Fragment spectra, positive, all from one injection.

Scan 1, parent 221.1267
80.0484, 27 C5H6N+
106.0269, 35 C6H4NO+
106.0635, 36 C7H8N+
117.0557, 50 C8H7N+•
118.0630, 36 C8H8N+
120.0786, 33 C8H10N+
130.0634, 100
132.0784, 53 C9H10N+
142.0842, 92 C7H12NO2+
145.0742, 65 C9H9N2+
146.0586, 26 C9H8NO+
150.0530, 28 C8H8NO2+
157.0744, 20 C10H9N2+
163.0852, 78 C9H11N2O+
Interpretation: Likely 2-methoxy-1-(2-pyridin-3-ylpyrrolidin-1-yl)ethanone, COCC(=O)N1CCCC1c1cccnc1 (C12H16N2O2, [M+H]+). Estimated probability 0.70. RT = 0.5 min.
Ranked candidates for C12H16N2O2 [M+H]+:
  2-methoxy-1-(2-pyridin-3-ylpyrrolidin-1-yl)ethanone, COCC(=O)N1CCCC1c1cccnc1: 70%
  none of these: 30%

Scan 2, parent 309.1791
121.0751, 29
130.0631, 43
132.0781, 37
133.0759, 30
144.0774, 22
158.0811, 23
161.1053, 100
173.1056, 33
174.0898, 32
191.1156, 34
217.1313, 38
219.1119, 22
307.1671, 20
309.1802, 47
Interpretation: Fragments with one fitting formula: 173.1056 C11H13N2+, 161.1053 C10H13N2+, 121.0751 C7H9N2+. No formula scored well. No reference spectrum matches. RT = 0.5 min

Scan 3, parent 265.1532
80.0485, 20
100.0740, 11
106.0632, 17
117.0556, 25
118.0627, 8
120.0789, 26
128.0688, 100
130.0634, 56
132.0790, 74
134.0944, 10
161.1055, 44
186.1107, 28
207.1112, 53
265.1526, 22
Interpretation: Fragments with one fitting formula: 161.1055 C10H13N2+, 134.0944 C9H12N+, 132.0790 C9H10N+, 128.0688 C6H10NO2+, 120.0789 C8H10N+, 100.0740 C5H10NO+, 80.0485 C5H6N+. Commonly read as 120.0789 (phenylalanine immonium), though other structures fit. No formula scored well. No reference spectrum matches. RT = 0.6 min

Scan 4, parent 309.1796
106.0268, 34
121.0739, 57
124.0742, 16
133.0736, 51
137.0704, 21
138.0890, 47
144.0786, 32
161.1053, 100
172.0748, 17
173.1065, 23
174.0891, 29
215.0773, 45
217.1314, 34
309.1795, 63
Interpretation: Fragments with one fitting formula: 161.1053 C10H13N2+, 144.0786 C10H10N+, 124.0742 C7H10NO+. No formula scored well. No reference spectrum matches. RT = 0.6 min

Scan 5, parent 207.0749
78.0333, 18 C5H4N+
80.0487, 9 C5H6N+
93.0563, 5
106.0269, 100 C6H4NO+
106.0637, 4 C7H8N+
107.0308, 5
108.0427, 32 C6H6NO+
111.0301, 9
115.0345, 4
123.0206, 5
124.0374, 12 C6H6NO2+
137.0686, 17 C7H9N2O+
149.0701, 5 C8H9N2O+
164.0681, 6 C9H10NO2+
Interpretation: Ion C10H11N2O3+, likely [M+H]+ of C10H10N2O3; structure open. Estimated probability 0.79. RT = 0.6 min

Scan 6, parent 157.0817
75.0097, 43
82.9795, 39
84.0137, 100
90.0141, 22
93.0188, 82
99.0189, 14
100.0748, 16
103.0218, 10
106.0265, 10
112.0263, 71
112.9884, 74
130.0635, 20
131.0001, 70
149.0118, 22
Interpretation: Fragments with one fitting formula: 100.0748 C5H10NO+. No formula scored well. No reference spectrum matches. RT = 0.7 min

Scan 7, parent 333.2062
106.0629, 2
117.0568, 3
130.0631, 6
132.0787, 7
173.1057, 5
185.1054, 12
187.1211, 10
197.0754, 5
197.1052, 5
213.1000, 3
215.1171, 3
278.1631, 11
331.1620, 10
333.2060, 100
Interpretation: Fragments with one fitting formula: 173.1057 C11H13N2+. No formula scored well. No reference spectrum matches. RT = 0.7 min

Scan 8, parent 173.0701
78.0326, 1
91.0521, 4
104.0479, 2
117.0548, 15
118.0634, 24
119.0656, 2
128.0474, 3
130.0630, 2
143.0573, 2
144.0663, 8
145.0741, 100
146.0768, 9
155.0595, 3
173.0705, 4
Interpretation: Fragments with one fitting formula: 145.0741 C9H9N2+, 118.0634 C8H8N+. No formula scored well. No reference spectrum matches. RT = 0.7 min

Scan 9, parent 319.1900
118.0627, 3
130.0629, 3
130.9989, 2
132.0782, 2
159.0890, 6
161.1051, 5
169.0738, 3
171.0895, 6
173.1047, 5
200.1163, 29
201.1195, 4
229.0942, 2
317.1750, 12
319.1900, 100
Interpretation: Fragments with one fitting formula: 171.0895 C11H11N2+, 161.1051 C10H13N2+. No formula scored well. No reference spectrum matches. RT = 0.7 min

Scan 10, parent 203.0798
106.0271, 11 C6H4NO+
117.0551, 15 C8H7N+•
118.0633, 14 C8H8N+
130.0630, 22
132.0797, 12 C9H10N+
144.0662, 43 C9H8N2+•
145.0731, 16
157.0740, 55 C10H9N2+
158.0821, 18 C10H10N2+•
159.0896, 100 C10H11N2+
160.0936, 12
185.0691, 25 C11H9N2O+
201.0650, 10
203.0800, 34 precursor
Interpretation: Ion C11H11N2O2+, likely [M+H]+ of C11H10N2O2; structure open. This scan alone may not settle the call. Estimated probability 0.80. RT = 0.7 min

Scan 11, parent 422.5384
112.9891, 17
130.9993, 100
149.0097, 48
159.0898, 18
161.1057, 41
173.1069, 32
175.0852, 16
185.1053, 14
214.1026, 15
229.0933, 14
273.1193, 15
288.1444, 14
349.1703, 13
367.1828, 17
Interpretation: Fragments with one fitting formula: 161.1057 C10H13N2+, 159.0898 C10H11N2+. Commonly read as 159.0898 (tryptophan immonium), though other structures fit. No formula scored well. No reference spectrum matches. RT = 0.8 min

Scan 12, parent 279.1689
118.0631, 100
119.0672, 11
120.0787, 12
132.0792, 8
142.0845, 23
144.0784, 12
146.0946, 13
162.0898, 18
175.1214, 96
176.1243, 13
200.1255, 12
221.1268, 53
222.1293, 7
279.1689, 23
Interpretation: Fragments with one fitting formula: 146.0946 C10H12N+, 142.0845 C7H12NO2+, 132.0792 C9H10N+. No formula scored well. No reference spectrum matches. RT = 0.8 min

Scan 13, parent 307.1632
106.0262, 39 C4H2N4+•
121.0739, 100 C7H9N2+
133.0752, 34 C8H9N2+
147.0904, 30 C9H11N2+
159.0904, 26 C10H11N2+
161.1050, 64 C10H13N2+
172.0964, 26
173.1038, 45
187.0836, 82 C9H9N5+•
187.1207, 48 C12H15N2+
203.1157, 37
215.1159, 44
231.0755, 27 C15H9N3+•
307.1630, 56 precursor
Interpretation: Tentative composition C17H19N6+. Estimated probability 0.53. RT = 0.8 min

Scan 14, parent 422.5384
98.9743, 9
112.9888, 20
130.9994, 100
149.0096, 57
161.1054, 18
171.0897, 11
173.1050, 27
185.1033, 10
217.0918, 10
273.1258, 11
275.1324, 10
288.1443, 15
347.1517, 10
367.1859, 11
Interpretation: Fragments with one fitting formula: 173.1050 C11H13N2+, 171.0897 C11H11N2+, 161.1054 C10H13N2+. No formula scored well. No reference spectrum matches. RT = 0.8 min

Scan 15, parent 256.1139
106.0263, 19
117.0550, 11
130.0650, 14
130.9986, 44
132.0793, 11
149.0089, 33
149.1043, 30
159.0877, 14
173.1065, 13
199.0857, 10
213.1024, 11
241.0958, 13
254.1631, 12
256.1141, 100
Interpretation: Fragments with one fitting formula: 132.0793 C9H10N+. No formula scored well. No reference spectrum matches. RT = 0.8 min

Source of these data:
Source: Mus musculus
Mass spectrometer: maXis
Study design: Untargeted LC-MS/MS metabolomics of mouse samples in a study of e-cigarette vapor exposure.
Preparation in this study: Standard methanol extraction; Bruker maXis Impact, C18 reversed-phase UHPLC, positive-mode LC-MS/MS, 12 min gradient, 5 uL injection.
This injection: method: C18 reversed-phase UHPLC, positive mode, maXis Impact; extract: methanol
Project: SEED - - E-cig
Repository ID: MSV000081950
